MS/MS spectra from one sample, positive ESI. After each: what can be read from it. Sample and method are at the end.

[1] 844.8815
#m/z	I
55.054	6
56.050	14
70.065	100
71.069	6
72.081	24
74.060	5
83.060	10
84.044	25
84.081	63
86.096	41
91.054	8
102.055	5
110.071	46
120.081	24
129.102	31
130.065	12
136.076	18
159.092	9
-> By mass alone: 159.092 C10H11N2+, 130.065 C9H8N+, 110.071 C5H8N3+, 102.055 C4H8NO2+, 91.054 C7H7+, 86.096 C5H12N+, 84.081 C5H10N+, 84.044 C4H6NO+, 83.060 C4H7N2+, 72.081 C4H10N+, 70.065 C4H8N+, 56.050 C3H6N+, 55.054 C4H7+. Often a marker: 110.071 (histidine immonium), 86.096 (leucine or isoleucine immonium), 84.081 (lysine or pipecolate immonium); isomers are possible. tR 4.8 min.

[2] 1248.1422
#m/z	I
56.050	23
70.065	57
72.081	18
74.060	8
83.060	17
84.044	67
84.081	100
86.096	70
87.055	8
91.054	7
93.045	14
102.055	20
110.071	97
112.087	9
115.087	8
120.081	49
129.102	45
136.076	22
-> By mass alone: 115.087 C5H11N2O+, 112.087 C5H10N3+, 110.071 C5H8N3+, 102.055 C4H8NO2+, 93.045 C5H5N2+, 91.054 C7H7+, 87.055 C3H7N2O+, 86.096 C5H12N+, 84.081 C5H10N+, 84.044 C4H6NO+, 83.060 C4H7N2+, 74.060 C3H8NO+, 72.081 C4H10N+, 70.065 C4H8N+, 56.050 C3H6N+. Often a marker: 110.071 (histidine immonium), 86.096 (leucine or isoleucine immonium), 84.081 (lysine or pipecolate immonium); isomers are possible. tR 4.8 min.

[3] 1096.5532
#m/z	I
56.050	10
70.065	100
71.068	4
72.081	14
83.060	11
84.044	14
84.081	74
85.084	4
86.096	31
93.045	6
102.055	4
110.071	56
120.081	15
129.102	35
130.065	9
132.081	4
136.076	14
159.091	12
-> By mass alone: 159.091 C10H11N2+, 130.065 C9H8N+, 110.071 C5H8N3+, 93.045 C5H5N2+, 86.096 C5H12N+, 84.081 C5H10N+, 84.044 C4H6NO+, 83.060 C4H7N2+, 72.081 C4H10N+, 70.065 C4H8N+, 56.050 C3H6N+. Often a marker: 110.071 (histidine immonium), 86.096 (leucine or isoleucine immonium), 84.081 (lysine or pipecolate immonium); isomers are possible. tR 4.8 min.

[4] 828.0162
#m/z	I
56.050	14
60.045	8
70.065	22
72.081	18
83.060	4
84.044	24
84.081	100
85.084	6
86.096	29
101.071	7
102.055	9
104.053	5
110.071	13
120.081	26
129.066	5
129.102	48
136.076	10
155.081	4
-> By mass alone: 129.066 C5H9N2O2+, 110.071 C5H8N3+, 102.055 C4H8NO2+, 101.071 C4H9N2O+, 86.096 C5H12N+, 84.081 C5H10N+, 84.044 C4H6NO+, 72.081 C4H10N+, 70.065 C4H8N+, 60.045 C2H6NO+, 56.050 C3H6N+. Often a marker: 86.096 (leucine or isoleucine immonium), 84.081 (lysine or pipecolate immonium), 84.044 (glutamate or glutamine fragment); isomers are possible. tR 4.3 min.

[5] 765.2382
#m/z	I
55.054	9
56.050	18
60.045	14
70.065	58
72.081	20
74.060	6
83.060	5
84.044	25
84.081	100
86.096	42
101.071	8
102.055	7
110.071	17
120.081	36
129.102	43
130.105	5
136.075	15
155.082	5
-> By mass alone: 155.082 C7H11N2O2+, 110.071 C5H8N3+, 102.055 C4H8NO2+, 101.071 C4H9N2O+, 86.096 C5H12N+, 84.081 C5H10N+, 84.044 C4H6NO+, 83.060 C4H7N2+, 74.060 C3H8NO+, 72.081 C4H10N+, 70.065 C4H8N+, 60.045 C2H6NO+, 56.050 C3H6N+, 55.054 C4H7+. Often a marker: 110.071 (histidine immonium), 86.096 (leucine or isoleucine immonium), 84.081 (lysine or pipecolate immonium); isomers are possible. tR 4.3 min.

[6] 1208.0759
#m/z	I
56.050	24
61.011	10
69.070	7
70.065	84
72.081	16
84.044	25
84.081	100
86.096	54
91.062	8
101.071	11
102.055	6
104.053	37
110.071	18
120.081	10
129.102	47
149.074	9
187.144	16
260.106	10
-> By mass alone: 110.071 C5H8N3+, 102.055 C4H8NO2+, 101.071 C4H9N2O+, 86.096 C5H12N+, 84.081 C5H10N+, 84.044 C4H6NO+, 72.081 C4H10N+, 70.065 C4H8N+, 69.070 C5H9+, 56.050 C3H6N+. Often a marker: 110.071 (histidine immonium), 86.096 (leucine or isoleucine immonium), 84.081 (lysine or pipecolate immonium); isomers are possible. tR 4.4 min.

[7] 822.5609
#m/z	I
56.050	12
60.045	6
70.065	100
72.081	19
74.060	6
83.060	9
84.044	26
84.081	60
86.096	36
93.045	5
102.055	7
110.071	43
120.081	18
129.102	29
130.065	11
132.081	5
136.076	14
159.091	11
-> By mass alone: 159.091 C10H11N2+, 130.065 C9H8N+, 110.071 C5H8N3+, 102.055 C4H8NO2+, 93.045 C5H5N2+, 86.096 C5H12N+, 84.081 C5H10N+, 84.044 C4H6NO+, 83.060 C4H7N2+, 74.060 C3H8NO+, 72.081 C4H10N+, 70.065 C4H8N+, 60.045 C2H6NO+, 56.050 C3H6N+. Often a marker: 110.071 (histidine immonium), 86.096 (leucine or isoleucine immonium), 84.081 (lysine or pipecolate immonium); isomers are possible. tR 4.8 min.

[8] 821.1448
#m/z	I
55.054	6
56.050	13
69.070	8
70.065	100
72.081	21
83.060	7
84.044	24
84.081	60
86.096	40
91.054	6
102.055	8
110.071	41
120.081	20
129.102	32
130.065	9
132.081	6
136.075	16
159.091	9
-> By mass alone: 159.091 C10H11N2+, 132.081 C9H10N+, 130.065 C9H8N+, 110.071 C5H8N3+, 102.055 C4H8NO2+, 91.054 C7H7+, 86.096 C5H12N+, 84.081 C5H10N+, 84.044 C4H6NO+, 83.060 C4H7N2+, 72.081 C4H10N+, 70.065 C4H8N+, 69.070 C5H9+, 56.050 C3H6N+, 55.054 C4H7+. Often a marker: 110.071 (histidine immonium), 86.096 (leucine or isoleucine immonium), 84.081 (lysine or pipecolate immonium); isomers are possible. tR 4.8 min.

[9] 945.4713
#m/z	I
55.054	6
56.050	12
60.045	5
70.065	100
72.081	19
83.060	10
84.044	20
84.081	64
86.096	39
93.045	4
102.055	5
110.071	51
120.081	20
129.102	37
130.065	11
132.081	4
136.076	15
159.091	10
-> By mass alone: 159.091 C10H11N2+, 130.065 C9H8N+, 110.071 C5H8N3+, 102.055 C4H8NO2+, 86.096 C5H12N+, 84.081 C5H10N+, 84.044 C4H6NO+, 83.060 C4H7N2+, 72.081 C4H10N+, 70.065 C4H8N+, 60.045 C2H6NO+, 56.050 C3H6N+, 55.054 C4H7+. Often a marker: 110.071 (histidine immonium), 86.096 (leucine or isoleucine immonium), 84.081 (lysine or pipecolate immonium); isomers are possible. tR 4.9 min.

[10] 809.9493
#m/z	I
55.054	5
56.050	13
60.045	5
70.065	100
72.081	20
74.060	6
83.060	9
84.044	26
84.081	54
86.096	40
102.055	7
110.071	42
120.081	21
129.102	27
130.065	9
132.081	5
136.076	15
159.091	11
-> By mass alone: 159.091 C10H11N2+, 132.081 C9H10N+, 130.065 C9H8N+, 110.071 C5H8N3+, 102.055 C4H8NO2+, 86.096 C5H12N+, 84.081 C5H10N+, 84.044 C4H6NO+, 83.060 C4H7N2+, 74.060 C3H8NO+, 72.081 C4H10N+, 70.065 C4H8N+, 60.045 C2H6NO+, 56.050 C3H6N+. Often a marker: 110.071 (histidine immonium), 86.096 (leucine or isoleucine immonium), 84.081 (lysine or pipecolate immonium); isomers are possible. tR 4.8 min.

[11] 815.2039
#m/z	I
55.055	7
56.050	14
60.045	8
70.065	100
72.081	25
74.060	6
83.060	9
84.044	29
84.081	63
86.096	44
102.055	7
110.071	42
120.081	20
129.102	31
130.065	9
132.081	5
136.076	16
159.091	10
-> By mass alone: 159.091 C10H11N2+, 132.081 C9H10N+, 130.065 C9H8N+, 110.071 C5H8N3+, 102.055 C4H8NO2+, 86.096 C5H12N+, 84.081 C5H10N+, 84.044 C4H6NO+, 83.060 C4H7N2+, 74.060 C3H8NO+, 72.081 C4H10N+, 70.065 C4H8N+, 60.045 C2H6NO+, 56.050 C3H6N+, 55.055 C4H7+. Often a marker: 110.071 (histidine immonium), 86.096 (leucine or isoleucine immonium), 84.081 (lysine or pipecolate immonium); isomers are possible. tR 4.8 min.

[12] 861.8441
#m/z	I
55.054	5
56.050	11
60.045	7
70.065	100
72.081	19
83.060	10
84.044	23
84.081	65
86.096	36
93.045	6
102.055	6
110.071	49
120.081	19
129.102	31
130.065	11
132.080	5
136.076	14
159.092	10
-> By mass alone: 159.092 C10H11N2+, 130.065 C9H8N+, 110.071 C5H8N3+, 102.055 C4H8NO2+, 93.045 C5H5N2+, 86.096 C5H12N+, 84.081 C5H10N+, 84.044 C4H6NO+, 83.060 C4H7N2+, 72.081 C4H10N+, 70.065 C4H8N+, 60.045 C2H6NO+, 56.050 C3H6N+. Often a marker: 110.071 (histidine immonium), 86.096 (leucine or isoleucine immonium), 84.081 (lysine or pipecolate immonium); isomers are possible. tR 4.8 min.

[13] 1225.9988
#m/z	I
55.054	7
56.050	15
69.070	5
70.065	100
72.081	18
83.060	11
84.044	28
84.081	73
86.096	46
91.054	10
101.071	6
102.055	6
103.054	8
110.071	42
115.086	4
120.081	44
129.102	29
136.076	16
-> By mass alone: 110.071 C5H8N3+, 103.054 C8H7+, 102.055 C4H8NO2+, 101.071 C4H9N2O+, 91.054 C7H7+, 86.096 C5H12N+, 84.081 C5H10N+, 84.044 C4H6NO+, 83.060 C4H7N2+, 72.081 C4H10N+, 70.065 C4H8N+, 56.050 C3H6N+, 55.054 C4H7+. Often a marker: 110.071 (histidine immonium), 86.096 (leucine or isoleucine immonium), 84.081 (lysine or pipecolate immonium); isomers are possible. tR 4.9 min.

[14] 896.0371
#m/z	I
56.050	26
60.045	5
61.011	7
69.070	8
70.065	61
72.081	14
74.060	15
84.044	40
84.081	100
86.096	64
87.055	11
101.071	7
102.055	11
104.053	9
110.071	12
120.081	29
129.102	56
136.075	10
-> By mass alone: 110.071 C5H8N3+, 102.055 C4H8NO2+, 101.071 C4H9N2O+, 87.055 C3H7N2O+, 86.096 C5H12N+, 84.081 C5H10N+, 84.044 C4H6NO+, 74.060 C3H8NO+, 72.081 C4H10N+, 70.065 C4H8N+, 69.070 C5H9+, 60.045 C2H6NO+, 56.050 C3H6N+. Often a marker: 86.096 (leucine or isoleucine immonium), 84.081 (lysine or pipecolate immonium), 84.044 (glutamate or glutamine fragment); isomers are possible. tR 4.5 min.

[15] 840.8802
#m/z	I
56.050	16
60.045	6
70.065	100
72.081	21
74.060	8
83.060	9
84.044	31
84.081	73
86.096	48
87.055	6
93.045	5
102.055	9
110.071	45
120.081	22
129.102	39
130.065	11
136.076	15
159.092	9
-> By mass alone: 159.092 C10H11N2+, 130.065 C9H8N+, 110.071 C5H8N3+, 102.055 C4H8NO2+, 93.045 C5H5N2+, 87.055 C3H7N2O+, 86.096 C5H12N+, 84.081 C5H10N+, 84.044 C4H6NO+, 83.060 C4H7N2+, 74.060 C3H8NO+, 72.081 C4H10N+, 70.065 C4H8N+, 60.045 C2H6NO+, 56.050 C3H6N+. Often a marker: 110.071 (histidine immonium), 86.096 (leucine or isoleucine immonium), 84.081 (lysine or pipecolate immonium); isomers are possible. tR 4.8 min.

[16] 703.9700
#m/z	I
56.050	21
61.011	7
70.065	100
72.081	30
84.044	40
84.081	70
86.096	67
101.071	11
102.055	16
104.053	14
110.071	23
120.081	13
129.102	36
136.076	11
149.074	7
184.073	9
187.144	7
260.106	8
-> By mass alone: 110.071 C5H8N3+, 102.055 C4H8NO2+, 101.071 C4H9N2O+, 86.096 C5H12N+, 84.081 C5H10N+, 84.044 C4H6NO+, 72.081 C4H10N+, 70.065 C4H8N+, 56.050 C3H6N+. Often a marker: 110.071 (histidine immonium), 84.081 (lysine or pipecolate immonium), 84.044 (glutamate or glutamine fragment); isomers are possible. tR 4.4 min.

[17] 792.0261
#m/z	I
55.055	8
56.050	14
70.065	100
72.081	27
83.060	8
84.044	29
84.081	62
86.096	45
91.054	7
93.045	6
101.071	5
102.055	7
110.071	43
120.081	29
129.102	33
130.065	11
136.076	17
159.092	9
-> By mass alone: 159.092 C10H11N2+, 130.065 C9H8N+, 110.071 C5H8N3+, 102.055 C4H8NO2+, 93.045 C5H5N2+, 91.054 C7H7+, 86.096 C5H12N+, 84.081 C5H10N+, 84.044 C4H6NO+, 83.060 C4H7N2+, 72.081 C4H10N+, 70.065 C4H8N+, 56.050 C3H6N+, 55.055 C4H7+. Often a marker: 110.071 (histidine immonium), 86.096 (leucine or isoleucine immonium), 84.081 (lysine or pipecolate immonium); isomers are possible. tR 4.9 min.

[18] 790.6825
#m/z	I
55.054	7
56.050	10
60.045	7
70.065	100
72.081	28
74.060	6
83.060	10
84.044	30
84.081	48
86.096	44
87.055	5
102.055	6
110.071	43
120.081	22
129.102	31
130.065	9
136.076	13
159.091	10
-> By mass alone: 159.091 C10H11N2+, 130.065 C9H8N+, 110.071 C5H8N3+, 102.055 C4H8NO2+, 87.055 C3H7N2O+, 86.096 C5H12N+, 84.081 C5H10N+, 84.044 C4H6NO+, 83.060 C4H7N2+, 74.060 C3H8NO+, 72.081 C4H10N+, 70.065 C4H8N+, 60.045 C2H6NO+, 56.050 C3H6N+, 55.054 C4H7+. Often a marker: 110.071 (histidine immonium), 86.096 (leucine or isoleucine immonium), 84.081 (lysine or pipecolate immonium); isomers are possible. tR 4.8 min.

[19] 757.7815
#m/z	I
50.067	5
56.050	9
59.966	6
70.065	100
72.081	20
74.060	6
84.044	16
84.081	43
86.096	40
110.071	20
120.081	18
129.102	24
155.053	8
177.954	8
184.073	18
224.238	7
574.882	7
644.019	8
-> By mass alone: 110.071 C5H8N3+, 86.096 C5H12N+, 84.081 C5H10N+, 84.044 C4H6NO+, 74.060 C3H8NO+, 72.081 C4H10N+, 70.065 C4H8N+, 56.050 C3H6N+. Often a marker: 110.071 (histidine immonium), 84.081 (lysine or pipecolate immonium), 84.044 (glutamate or glutamine fragment); isomers are possible. tR 4.3 min.

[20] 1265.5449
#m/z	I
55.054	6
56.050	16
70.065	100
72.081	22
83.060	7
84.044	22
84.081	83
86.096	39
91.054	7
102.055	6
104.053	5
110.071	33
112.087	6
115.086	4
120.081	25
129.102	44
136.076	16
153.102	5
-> By mass alone: 153.102 C8H13N2O+, 112.087 C5H10N3+, 110.071 C5H8N3+, 102.055 C4H8NO2+, 91.054 C7H7+, 86.096 C5H12N+, 84.081 C5H10N+, 84.044 C4H6NO+, 83.060 C4H7N2+, 72.081 C4H10N+, 70.065 C4H8N+, 56.050 C3H6N+, 55.054 C4H7+. Often a marker: 110.071 (histidine immonium), 86.096 (leucine or isoleucine immonium), 84.081 (lysine or pipecolate immonium); isomers are possible. tR 4.9 min.

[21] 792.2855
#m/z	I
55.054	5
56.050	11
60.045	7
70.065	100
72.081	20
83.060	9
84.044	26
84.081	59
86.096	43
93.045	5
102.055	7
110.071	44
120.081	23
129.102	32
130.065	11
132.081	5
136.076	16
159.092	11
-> By mass alone: 159.092 C10H11N2+, 132.081 C9H10N+, 130.065 C9H8N+, 110.071 C5H8N3+, 102.055 C4H8NO2+, 93.045 C5H5N2+, 86.096 C5H12N+, 84.081 C5H10N+, 84.044 C4H6NO+, 83.060 C4H7N2+, 72.081 C4H10N+, 70.065 C4H8N+, 60.045 C2H6NO+, 56.050 C3H6N+, 55.054 C4H7+. Often a marker: 110.071 (histidine immonium), 86.096 (leucine or isoleucine immonium), 84.081 (lysine or pipecolate immonium); isomers are possible. tR 4.8 min.

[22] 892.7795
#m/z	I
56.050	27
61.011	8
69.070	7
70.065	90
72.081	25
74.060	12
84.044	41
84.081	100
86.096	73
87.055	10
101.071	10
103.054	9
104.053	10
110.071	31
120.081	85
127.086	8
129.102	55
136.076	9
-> By mass alone: 127.086 C6H11N2O+, 110.071 C5H8N3+, 103.054 C8H7+, 101.071 C4H9N2O+, 87.055 C3H7N2O+, 86.096 C5H12N+, 84.081 C5H10N+, 84.044 C4H6NO+, 74.060 C3H8NO+, 72.081 C4H10N+, 70.065 C4H8N+, 69.070 C5H9+, 56.050 C3H6N+. Often a marker: 110.071 (histidine immonium), 86.096 (leucine or isoleucine immonium), 84.081 (lysine or pipecolate immonium); isomers are possible. tR 4.6 min.

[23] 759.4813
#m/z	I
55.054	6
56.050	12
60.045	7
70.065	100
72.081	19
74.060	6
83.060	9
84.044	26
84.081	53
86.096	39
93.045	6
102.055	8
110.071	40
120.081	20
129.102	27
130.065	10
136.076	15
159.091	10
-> By mass alone: 159.091 C10H11N2+, 130.065 C9H8N+, 110.071 C5H8N3+, 102.055 C4H8NO2+, 93.045 C5H5N2+, 86.096 C5H12N+, 84.081 C5H10N+, 84.044 C4H6NO+, 83.060 C4H7N2+, 74.060 C3H8NO+, 72.081 C4H10N+, 70.065 C4H8N+, 60.045 C2H6NO+, 56.050 C3H6N+, 55.054 C4H7+. Often a marker: 110.071 (histidine immonium), 86.096 (leucine or isoleucine immonium), 84.081 (lysine or pipecolate immonium); isomers are possible. tR 4.8 min.

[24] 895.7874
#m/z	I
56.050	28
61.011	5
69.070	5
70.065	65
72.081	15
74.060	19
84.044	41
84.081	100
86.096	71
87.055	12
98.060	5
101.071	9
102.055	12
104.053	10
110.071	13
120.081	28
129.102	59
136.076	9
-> By mass alone: 110.071 C5H8N3+, 102.055 C4H8NO2+, 101.071 C4H9N2O+, 98.060 C5H8NO+, 87.055 C3H7N2O+, 86.096 C5H12N+, 84.081 C5H10N+, 84.044 C4H6NO+, 74.060 C3H8NO+, 72.081 C4H10N+, 70.065 C4H8N+, 69.070 C5H9+, 56.050 C3H6N+. Often a marker: 86.096 (leucine or isoleucine immonium), 84.081 (lysine or pipecolate immonium), 84.044 (glutamate or glutamine fragment); isomers are possible. tR 4.5 min.

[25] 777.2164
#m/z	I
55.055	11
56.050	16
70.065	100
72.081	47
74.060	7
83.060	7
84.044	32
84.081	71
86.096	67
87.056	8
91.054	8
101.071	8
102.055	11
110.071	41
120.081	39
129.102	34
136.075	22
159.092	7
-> By mass alone: 159.092 C10H11N2+, 110.071 C5H8N3+, 102.055 C4H8NO2+, 101.071 C4H9N2O+, 91.054 C7H7+, 87.056 C3H7N2O+, 86.096 C5H12N+, 84.081 C5H10N+, 84.044 C4H6NO+, 83.060 C4H7N2+, 74.060 C3H8NO+, 72.081 C4H10N+, 70.065 C4H8N+, 56.050 C3H6N+, 55.055 C4H7+. Often a marker: 110.071 (histidine immonium), 86.096 (leucine or isoleucine immonium), 84.081 (lysine or pipecolate immonium); isomers are possible. tR 4.9 min.

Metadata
Species: Mus musculus
Acquired on: Q Exactive
Study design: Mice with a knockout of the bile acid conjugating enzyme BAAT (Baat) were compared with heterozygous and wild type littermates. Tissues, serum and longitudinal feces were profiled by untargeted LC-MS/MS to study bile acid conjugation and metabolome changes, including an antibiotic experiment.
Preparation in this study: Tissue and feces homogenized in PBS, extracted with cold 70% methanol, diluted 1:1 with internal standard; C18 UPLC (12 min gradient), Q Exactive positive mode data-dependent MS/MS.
Sample metadata: extract: 70% methanol; material: liver
Title: BAAT knockout mouse metabolome
Tags: Mouse, bile acid, BAAT
